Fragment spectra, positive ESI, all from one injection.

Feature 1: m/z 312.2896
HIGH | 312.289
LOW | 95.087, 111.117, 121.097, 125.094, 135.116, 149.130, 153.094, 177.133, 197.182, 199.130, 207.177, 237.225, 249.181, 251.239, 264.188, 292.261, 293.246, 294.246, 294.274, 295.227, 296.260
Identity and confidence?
Tentative composition C19H38NO2+. Retention time: 6.6 min.

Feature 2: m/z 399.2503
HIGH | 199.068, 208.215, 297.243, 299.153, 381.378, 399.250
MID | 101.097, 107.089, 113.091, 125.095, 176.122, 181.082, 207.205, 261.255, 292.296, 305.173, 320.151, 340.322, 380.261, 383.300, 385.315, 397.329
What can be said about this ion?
Tentative composition C18H40O7P+. Retention time: 8.8 min.

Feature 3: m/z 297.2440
HIGH | 279.233 [C18H31O2+ (loss of H2O)], 280.261
MID | 281.261, 297.241 [C18H33O3+ (precursor)]
LOW | 97.102 [C7H13+], 111.079 [C7H11O+], 153.116, 165.125, 179.139, 209.196, 229.196 [C17H25+ (loss of CH8O3)], 233.225 [C17H29+ (loss of CH2O2 + H2O)], 234.227, 247.172, 249.222 [C17H29O+ (loss of CH4O2)], 251.197, 252.205, 260.220, 261.217, 263.238, 277.217, 295.179
Which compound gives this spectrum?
Tentative composition C18H33O3+. Retention time: 5.3 min.

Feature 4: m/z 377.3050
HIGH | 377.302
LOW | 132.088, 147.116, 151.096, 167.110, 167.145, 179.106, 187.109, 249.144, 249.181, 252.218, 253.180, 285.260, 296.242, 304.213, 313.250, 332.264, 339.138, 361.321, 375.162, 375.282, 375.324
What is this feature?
Tentative composition C24H41O3+. Retention time: 7.9 min.

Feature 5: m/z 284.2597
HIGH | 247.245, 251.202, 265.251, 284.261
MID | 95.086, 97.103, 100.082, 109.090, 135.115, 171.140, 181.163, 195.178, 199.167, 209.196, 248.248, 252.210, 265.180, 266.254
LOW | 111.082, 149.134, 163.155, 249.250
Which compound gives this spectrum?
Fragments with one fitting formula: 95.086 C7H11+. Retention time: 6.6 min.

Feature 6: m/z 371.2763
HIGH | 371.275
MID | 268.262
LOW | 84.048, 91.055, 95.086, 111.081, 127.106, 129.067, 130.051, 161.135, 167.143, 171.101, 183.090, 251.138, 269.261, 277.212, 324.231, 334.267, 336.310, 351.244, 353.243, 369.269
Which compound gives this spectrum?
Fragments with one fitting formula: 95.086 C7H11+, 91.055 C7H7+. Retention time: 5.6 min.

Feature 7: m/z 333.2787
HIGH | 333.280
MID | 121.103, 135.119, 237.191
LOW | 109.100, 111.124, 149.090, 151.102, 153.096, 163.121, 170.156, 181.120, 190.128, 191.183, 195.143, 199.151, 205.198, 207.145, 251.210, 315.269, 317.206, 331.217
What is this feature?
Tentative composition C22H37O2+. Retention time: 7.8 min.

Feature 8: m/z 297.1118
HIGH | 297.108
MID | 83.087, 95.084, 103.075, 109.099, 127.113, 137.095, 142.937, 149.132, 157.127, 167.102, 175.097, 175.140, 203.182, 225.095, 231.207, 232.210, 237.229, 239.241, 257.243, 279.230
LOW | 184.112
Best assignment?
Fragments with one fitting formula: 127.113 C8H15O+. Retention time: 4.9 min.

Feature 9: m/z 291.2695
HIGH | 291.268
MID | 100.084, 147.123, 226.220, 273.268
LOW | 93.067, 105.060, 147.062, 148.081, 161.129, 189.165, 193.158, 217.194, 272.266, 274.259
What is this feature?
Ion formula C20H35O+; adduct and structure open. A better scan would help confirm this. Retention time: 8.0 min.

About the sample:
Sample origin: Homo sapiens
Mass spectrometer: maXis
Preparation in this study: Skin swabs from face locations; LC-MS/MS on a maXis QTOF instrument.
Sample metadata: treatment: Colgate facial cleanser; time: day 14, 0 hours after use; material: facial skin swab
Dataset: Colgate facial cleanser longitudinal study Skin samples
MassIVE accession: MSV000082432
